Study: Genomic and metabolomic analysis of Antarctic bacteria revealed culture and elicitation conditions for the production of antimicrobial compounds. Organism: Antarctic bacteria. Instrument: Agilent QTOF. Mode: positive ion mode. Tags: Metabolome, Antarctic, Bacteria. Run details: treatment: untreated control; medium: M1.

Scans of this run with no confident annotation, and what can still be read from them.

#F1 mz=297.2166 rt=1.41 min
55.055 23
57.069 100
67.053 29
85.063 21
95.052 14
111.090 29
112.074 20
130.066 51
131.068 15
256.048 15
The ion is C16H29N2O3+. A better scan would help confirm this.
Peaks: 55.055 C4H7+; 57.069 C4H9+; 67.053 C5H7+; 111.090 C6H11N2+ loss of C10H18O3; 130.066 C9H8N+ loss of C7H21NO3

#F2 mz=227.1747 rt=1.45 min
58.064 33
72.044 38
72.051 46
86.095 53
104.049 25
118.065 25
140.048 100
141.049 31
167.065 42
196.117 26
Best ion formula, uncertain: C12H23N2O2+. A better scan would help confirm this.
Ranked candidates for C12H22N2O2 [M+H]+: Cyclo-(Leu-Ile), CCC(C)C1N=C(O)C(CC(C)C)N=C1O, p=15%; not listed, p=85%
Peaks: 58.064 C3H8N+ loss of C9H15NO2; 72.044 C3H6NO+ loss of C9H17NO; 86.095 C5H12N+ loss of C7H11NO2; 104.049 C7H6N+ loss of C5H17NO2; 118.065 C8H8N+ loss of C4H15NO2

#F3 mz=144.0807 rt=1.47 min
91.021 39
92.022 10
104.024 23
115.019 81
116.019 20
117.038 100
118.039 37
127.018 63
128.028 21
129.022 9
Best ion formula, uncertain: C10H10N+. A better scan would help confirm this.

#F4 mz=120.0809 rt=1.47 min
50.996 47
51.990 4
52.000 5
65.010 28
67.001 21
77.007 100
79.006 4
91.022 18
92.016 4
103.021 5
Best ion formula, uncertain: C8H10N+. A better scan would help confirm this. Much of the strong signal is not assigned to this ion.

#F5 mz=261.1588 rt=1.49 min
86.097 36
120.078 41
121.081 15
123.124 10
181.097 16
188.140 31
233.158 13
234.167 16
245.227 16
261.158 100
Best ion formula, uncertain: C15H21N2O2+.

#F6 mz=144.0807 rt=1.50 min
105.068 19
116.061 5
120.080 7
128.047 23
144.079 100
Best ion formula, uncertain: C10H10N+.

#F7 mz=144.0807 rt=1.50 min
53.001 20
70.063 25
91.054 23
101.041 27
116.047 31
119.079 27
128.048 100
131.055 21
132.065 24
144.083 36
Best ion formula, uncertain: C10H10N+.

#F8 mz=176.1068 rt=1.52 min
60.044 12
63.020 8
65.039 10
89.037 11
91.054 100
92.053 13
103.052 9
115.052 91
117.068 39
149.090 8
The ion is C11H14NO+. A better scan would help confirm this.

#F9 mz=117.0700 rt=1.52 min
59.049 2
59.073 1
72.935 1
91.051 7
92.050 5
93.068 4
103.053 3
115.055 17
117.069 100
The ion is C9H9+. A better scan would help confirm this.

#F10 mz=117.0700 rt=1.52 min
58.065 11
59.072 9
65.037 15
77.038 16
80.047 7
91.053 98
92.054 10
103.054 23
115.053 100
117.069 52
The ion is C9H9+.
Peaks: 65.037 C5H5+ loss of C4H4; 77.038 C6H5+ loss of C3H4; 91.053 C7H7+ loss of C2H2; 103.054 C8H7+ loss of CH2; 117.069 precursor

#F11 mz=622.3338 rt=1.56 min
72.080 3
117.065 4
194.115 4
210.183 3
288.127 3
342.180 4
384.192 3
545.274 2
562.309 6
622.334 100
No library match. No formula scored well. Mass differences fit C2H4O2 to 562.309. Fragments with one fitting formula: 72.080 C4H10N+.

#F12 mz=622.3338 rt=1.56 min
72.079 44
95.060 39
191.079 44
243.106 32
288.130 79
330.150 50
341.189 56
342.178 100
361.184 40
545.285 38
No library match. No formula scored well. Fragments with one fitting formula: 72.079 C4H10N+.

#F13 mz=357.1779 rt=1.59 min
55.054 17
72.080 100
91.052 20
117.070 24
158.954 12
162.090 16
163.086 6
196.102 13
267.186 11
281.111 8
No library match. No formula scored well. Fragments with one fitting formula: 117.070 C9H9+, 72.080 C4H10N+, 55.054 C4H7+.

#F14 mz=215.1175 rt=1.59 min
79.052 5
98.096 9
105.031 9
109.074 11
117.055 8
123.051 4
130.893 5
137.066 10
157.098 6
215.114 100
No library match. No formula scored well. Fragments with one fitting formula: 98.096 C6H12N+.

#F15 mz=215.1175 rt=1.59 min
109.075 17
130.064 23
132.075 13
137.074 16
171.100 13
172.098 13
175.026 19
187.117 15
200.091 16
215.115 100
Ion C13H15N2O+, likely [M+H]+ of C13H14N2O; structure open.

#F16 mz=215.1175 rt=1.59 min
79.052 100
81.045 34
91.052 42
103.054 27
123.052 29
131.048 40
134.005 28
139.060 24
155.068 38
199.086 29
The ion is C13H15N2O+. A better scan would help confirm this. Much of the strong signal is not assigned to this ion.

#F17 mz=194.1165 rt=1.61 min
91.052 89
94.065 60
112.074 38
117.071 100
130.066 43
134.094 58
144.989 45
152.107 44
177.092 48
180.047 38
Ion C11H16NO2+, likely [M+H]+ of C11H15NO2; structure open.

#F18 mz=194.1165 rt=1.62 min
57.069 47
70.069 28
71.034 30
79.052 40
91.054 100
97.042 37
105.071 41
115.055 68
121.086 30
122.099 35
The ion is C11H16NO2+. Much of the strong signal is not assigned to this ion.

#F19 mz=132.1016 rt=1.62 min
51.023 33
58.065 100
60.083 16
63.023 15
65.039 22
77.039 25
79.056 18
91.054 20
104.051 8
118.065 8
Ion C6H14NO2+, likely [M+H]+ of C6H13NO2; structure open. A better scan would help confirm this.
Peaks: 51.023 C4H3+ loss of C2H11NO2; 58.065 C3H8N+ loss of C3H6O2; 63.023 C5H3+ loss of CH11NO2; 65.039 C5H5+ loss of CH9NO2

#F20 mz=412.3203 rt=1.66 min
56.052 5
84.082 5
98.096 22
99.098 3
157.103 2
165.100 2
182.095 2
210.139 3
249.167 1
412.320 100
Best ion formula, uncertain: C27H42NO2+.
Peaks: 84.082 C5H10N+; 98.096 C6H12N+; 182.095 C13H12N+; 412.320 precursor

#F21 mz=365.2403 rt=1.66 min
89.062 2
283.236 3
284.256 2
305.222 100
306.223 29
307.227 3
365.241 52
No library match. Formula candidates: C20H33N2O4+ 0.08. Mass differences fit C2H4O2 to 305.222.

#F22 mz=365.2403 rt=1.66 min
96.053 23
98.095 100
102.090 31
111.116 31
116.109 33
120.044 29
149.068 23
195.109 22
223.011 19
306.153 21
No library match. No formula scored well. Fragments with one fitting formula: 111.116 C8H15+, 98.095 C6H12N+.

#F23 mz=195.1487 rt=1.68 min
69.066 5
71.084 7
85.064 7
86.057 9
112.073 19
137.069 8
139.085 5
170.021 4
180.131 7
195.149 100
Best ion formula, uncertain: C11H19N2O+. A better scan would help confirm this.

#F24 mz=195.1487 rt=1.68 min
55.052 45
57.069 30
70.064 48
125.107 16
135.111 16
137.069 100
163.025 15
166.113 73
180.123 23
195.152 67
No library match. No formula scored well. Fragments with one fitting formula: 125.107 C7H13N2+, 70.064 C4H8N+, 57.069 C4H9+. Commonly read as 70.064 (proline immonium), though other structures fit.

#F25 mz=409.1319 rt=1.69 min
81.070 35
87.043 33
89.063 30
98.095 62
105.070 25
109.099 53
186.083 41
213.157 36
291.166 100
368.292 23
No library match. No formula scored well. Fragments with one fitting formula: 105.070 C8H9+, 98.095 C6H12N+, 87.043 C4H7O2+, 81.070 C6H9+.

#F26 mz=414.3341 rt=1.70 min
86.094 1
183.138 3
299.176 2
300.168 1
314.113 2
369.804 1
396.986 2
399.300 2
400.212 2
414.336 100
Best ion formula, uncertain: C27H44NO2+. A better scan would help confirm this.

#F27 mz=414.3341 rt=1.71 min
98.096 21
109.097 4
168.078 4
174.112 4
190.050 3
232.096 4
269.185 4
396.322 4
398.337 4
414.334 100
Best ion formula, uncertain: C27H44NO2+.

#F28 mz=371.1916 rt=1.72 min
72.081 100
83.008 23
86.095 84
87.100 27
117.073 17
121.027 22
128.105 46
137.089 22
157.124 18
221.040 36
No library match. No formula scored well. Fragments with one fitting formula: 86.095 C5H12N+, 72.081 C4H10N+. Commonly read as 86.095 (leucine or isoleucine immonium), though other structures fit.

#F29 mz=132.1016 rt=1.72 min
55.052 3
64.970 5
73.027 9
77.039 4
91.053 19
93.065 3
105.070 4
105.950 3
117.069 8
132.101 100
Ion C6H14NO2+, likely [M+H]+ of C6H13NO2; structure open.

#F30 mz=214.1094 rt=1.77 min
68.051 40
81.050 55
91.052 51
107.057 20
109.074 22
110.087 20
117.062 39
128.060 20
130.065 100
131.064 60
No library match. No formula scored well. Mass differences fit C6H10O4 to 68.051. Fragments with one fitting formula: 68.051 C4H6N+.

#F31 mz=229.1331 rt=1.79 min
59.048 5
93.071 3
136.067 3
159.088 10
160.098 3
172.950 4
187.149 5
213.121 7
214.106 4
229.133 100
The ion is C14H17N2O+. A better scan would help confirm this.

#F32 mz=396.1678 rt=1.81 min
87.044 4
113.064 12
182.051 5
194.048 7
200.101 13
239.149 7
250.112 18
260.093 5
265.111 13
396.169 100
Best ion formula, uncertain: C17H26N5O4S+. Likely class: Purine nucleosides. A better scan would help confirm this.
Peaks: 87.044 C4H7O2+; 200.101 C8H14N3O3+ loss of C9H12N2OS; 239.149 C11H19N4O2+ loss of C6H7NO2S; 250.112 C11H16N5S+ loss of C6H10O4; 265.111 C12H17N4OS+ loss of C5H9NO3; 396.169 precursor

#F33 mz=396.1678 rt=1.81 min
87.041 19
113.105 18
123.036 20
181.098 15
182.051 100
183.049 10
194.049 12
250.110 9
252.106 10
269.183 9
Best ion formula, uncertain: C17H26N5O4S+. Likely class: Purine nucleosides. A better scan would help confirm this.
Peaks: 181.098 C9H13N2O2+; 183.049 C9H11O2S+; 269.183 C14H25N2O3+ loss of C3HN3OS

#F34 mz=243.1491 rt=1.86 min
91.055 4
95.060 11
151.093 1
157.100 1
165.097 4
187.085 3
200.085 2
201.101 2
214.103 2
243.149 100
Ion C15H19N2O+, likely [M+H]+ of C15H18N2O; structure open. A better scan would help confirm this.
Ranked candidates for C15H18N2O [M+H]+: 6-benzyl-3-(2-methylpropyl)-1H-pyrazin-2-one, CC(C)Cc1ncc(Cc2ccccc2)[nH]c1=O (in silico), p=10%; not listed, p=90%
Peaks: 91.055 C7H7+ loss of C8H12N2O; 95.060 C5H7N2+ loss of C10H12O; 157.100 C12H13+ loss of C3H6N2O; 187.085 C11H11N2O+ loss of C4H8; 201.101 C12H13N2O+ loss of C3H6; 243.149 precursor
